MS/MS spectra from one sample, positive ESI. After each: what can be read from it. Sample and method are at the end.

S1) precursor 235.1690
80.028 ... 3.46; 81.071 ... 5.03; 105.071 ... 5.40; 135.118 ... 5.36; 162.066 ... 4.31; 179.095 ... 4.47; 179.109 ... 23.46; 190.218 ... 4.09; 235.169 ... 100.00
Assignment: Composition C15H23O2+; not identified further. A better scan would help confirm this. RT = 28 s

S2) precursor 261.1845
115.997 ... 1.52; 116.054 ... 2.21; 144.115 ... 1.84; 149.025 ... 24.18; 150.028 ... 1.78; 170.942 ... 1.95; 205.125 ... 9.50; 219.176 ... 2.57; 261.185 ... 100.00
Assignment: Tentative composition C17H25O2+. This spectrum alone may not be enough to confirm it. RT = 26 s

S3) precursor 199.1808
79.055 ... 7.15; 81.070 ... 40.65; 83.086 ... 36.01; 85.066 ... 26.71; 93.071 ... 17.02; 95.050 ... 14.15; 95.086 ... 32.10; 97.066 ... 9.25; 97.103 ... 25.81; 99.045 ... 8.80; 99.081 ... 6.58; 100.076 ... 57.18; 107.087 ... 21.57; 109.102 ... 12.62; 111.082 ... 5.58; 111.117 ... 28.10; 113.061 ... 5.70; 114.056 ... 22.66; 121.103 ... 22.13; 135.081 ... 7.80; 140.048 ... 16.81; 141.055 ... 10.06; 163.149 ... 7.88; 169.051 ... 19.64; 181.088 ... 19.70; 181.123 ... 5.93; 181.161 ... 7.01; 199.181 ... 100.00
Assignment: Tentative composition C11H23N2O+. This spectrum alone may not be enough to confirm it. RT = 15 s

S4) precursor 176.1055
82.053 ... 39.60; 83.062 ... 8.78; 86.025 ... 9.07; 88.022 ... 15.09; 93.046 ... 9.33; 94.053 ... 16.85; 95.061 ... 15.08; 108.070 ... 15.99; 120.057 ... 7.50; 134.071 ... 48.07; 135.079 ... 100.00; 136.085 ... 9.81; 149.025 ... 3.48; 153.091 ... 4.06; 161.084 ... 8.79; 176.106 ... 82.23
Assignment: By mass alone: 134.071 C7H8N3+. No confident formula. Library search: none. RT = 19 s

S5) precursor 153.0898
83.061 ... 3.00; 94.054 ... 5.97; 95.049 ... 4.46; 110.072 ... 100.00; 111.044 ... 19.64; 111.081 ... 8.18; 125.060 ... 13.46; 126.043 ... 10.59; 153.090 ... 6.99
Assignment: C9H13O2+; most likely C9H12O2 as [M+H]+. No structure assigned. RT = 25 s

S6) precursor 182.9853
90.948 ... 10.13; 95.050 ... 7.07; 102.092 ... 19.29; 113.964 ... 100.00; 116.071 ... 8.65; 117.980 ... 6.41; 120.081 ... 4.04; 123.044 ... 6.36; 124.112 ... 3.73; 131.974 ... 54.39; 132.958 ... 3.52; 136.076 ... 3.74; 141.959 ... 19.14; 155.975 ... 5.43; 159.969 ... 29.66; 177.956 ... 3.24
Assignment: Probably not a sample metabolite as such: iron adduct ion, FeC5H7N2O2+. (p = 0.70). RT = 33 s

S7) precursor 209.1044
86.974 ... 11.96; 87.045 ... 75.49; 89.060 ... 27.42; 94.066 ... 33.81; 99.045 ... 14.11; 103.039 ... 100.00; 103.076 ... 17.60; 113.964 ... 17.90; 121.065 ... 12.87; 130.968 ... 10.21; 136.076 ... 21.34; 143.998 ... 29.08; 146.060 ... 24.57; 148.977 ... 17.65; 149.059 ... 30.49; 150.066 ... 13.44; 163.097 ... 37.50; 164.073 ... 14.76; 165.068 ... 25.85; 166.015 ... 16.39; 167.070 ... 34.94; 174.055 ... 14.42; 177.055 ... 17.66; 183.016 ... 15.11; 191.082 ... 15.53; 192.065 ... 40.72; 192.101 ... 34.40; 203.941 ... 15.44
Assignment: By mass alone: 103.076 C5H11O2+, 94.066 C6H8N+, 89.060 C4H9O2+, 87.045 C4H7O2+. Often a marker: 89.060 (polyethylene glycol unit); isomers are possible. No confident formula. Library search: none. RT = 32 s

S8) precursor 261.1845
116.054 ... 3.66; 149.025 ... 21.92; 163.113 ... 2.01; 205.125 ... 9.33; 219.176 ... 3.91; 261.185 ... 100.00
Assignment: Tentative composition C17H25O2+. This spectrum alone may not be enough to confirm it. RT = 21 s

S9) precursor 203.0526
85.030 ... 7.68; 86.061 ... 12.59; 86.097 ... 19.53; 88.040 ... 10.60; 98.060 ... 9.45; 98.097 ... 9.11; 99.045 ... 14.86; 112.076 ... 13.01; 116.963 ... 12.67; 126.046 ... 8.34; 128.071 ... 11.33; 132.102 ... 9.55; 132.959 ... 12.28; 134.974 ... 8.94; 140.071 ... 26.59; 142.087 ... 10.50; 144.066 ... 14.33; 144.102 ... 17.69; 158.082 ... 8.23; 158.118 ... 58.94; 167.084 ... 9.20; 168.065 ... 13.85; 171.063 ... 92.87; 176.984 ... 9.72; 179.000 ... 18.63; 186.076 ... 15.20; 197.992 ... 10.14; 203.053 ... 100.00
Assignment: By mass alone: 98.060 C5H8NO+. No confident formula. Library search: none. RT = 32 s

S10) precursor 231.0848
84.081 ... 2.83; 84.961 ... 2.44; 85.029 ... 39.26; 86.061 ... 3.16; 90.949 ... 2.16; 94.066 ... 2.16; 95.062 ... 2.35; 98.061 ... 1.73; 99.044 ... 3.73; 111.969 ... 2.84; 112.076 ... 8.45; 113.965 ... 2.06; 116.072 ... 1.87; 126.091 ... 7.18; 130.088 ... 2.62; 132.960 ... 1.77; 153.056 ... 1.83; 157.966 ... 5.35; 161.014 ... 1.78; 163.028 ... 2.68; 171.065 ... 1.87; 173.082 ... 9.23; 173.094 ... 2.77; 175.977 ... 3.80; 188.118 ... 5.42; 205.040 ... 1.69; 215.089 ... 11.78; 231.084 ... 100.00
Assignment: By mass alone: 126.091 C7H12NO+, 112.076 C6H10NO+, 99.044 C5H7O2+, 86.061 C4H8NO+, 84.081 C5H10N+. No confident formula. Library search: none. RT = 32 s

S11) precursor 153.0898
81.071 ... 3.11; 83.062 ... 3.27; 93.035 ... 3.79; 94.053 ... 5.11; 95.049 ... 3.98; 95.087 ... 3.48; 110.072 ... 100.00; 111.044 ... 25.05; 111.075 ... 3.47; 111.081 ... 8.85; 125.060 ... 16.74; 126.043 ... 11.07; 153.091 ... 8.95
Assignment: C9H13O2+; most likely C9H12O2 as [M+H]+. No structure assigned. RT = 30 s

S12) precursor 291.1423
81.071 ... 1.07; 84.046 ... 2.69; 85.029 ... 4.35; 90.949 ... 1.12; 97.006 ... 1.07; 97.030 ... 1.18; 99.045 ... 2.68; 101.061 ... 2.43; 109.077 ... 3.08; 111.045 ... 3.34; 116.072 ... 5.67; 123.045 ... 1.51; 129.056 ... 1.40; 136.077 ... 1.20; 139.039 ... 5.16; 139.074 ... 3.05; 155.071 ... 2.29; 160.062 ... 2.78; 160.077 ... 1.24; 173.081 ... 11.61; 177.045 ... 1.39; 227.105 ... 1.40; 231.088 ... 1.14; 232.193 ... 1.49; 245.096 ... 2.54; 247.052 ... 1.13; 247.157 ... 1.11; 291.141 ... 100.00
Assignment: By mass alone: 155.071 C8H11O3+, 123.045 C7H7O2+, 85.029 C4H5O2+, 81.071 C6H9+. No confident formula. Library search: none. RT = 35 s

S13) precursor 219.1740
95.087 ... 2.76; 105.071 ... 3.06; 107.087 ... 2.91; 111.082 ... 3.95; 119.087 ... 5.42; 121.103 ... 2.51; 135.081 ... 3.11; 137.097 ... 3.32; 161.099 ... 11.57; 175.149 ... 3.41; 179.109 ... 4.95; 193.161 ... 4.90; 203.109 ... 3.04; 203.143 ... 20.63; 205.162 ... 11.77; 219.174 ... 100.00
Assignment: Tentative composition C15H23O+. RT = 20 s

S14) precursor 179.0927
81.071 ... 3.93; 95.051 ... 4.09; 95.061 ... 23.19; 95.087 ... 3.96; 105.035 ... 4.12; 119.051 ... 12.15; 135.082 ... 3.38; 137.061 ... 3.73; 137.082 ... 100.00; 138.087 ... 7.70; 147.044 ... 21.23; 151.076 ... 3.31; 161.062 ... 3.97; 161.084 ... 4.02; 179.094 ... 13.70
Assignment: Tentative composition C8H11N4O+. A better scan would help confirm this. (p = 0.78). RT = 25 s.
Peak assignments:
179.094 precursor
137.082 C6H9N4+
95.061 C5H7N2+

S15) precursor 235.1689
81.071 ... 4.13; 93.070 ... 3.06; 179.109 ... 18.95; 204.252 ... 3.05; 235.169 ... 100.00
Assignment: C15H23O2+; most likely C15H22O2 as [M+H]+. No structure assigned. RT = 15 s

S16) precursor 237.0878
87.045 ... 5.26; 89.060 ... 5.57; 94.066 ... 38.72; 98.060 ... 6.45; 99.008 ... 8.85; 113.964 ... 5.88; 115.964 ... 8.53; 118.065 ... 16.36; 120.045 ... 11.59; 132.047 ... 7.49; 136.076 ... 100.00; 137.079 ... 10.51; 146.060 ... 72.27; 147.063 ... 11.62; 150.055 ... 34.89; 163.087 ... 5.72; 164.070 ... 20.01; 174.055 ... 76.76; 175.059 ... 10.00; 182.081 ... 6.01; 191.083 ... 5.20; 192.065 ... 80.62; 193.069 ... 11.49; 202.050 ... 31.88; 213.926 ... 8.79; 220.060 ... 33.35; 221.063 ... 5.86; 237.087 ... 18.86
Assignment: Probably not a sample metabolite as such: calcium adduct ion, CaC7H19NO5+. (p = 0.56). RT = 32 s

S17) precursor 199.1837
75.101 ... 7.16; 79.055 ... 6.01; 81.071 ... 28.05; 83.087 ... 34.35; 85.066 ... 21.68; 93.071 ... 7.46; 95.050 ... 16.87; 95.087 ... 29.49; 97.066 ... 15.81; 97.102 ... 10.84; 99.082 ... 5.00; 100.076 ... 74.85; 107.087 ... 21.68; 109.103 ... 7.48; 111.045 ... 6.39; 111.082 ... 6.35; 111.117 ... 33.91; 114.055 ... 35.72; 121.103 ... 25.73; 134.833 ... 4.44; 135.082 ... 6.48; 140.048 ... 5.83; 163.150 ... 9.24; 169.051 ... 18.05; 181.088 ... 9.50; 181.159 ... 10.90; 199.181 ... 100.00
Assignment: No confident formula. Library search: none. RT = 21 s

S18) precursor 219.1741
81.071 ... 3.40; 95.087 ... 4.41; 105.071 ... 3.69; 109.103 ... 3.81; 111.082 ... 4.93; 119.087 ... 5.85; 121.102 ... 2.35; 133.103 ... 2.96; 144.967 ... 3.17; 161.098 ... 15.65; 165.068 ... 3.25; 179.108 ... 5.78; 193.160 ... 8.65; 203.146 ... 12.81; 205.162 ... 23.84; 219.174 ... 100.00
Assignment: Tentative composition C15H23O+. RT = 26 s

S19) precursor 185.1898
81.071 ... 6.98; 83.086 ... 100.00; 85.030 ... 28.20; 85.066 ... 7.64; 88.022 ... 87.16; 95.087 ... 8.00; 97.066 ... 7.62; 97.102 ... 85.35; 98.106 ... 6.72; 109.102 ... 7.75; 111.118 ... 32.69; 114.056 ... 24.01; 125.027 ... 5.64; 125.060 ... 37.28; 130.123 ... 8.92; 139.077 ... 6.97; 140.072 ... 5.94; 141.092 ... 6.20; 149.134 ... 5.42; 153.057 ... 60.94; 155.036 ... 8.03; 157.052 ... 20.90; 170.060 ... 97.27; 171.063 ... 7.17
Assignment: C12H25O+; most likely C12H24O as [M+H]+. No structure assigned. Much of the strong signal is not assigned to this ion. RT = 26 s

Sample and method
Source: Homo sapiens
Mass spectrometer: Q Exactive
Preparation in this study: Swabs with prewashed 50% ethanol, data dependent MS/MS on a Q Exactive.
Material: skin or object surface swab
Extract: 50% ethanol swab
Title: MS Group 4 Person 4.1 through 4.4
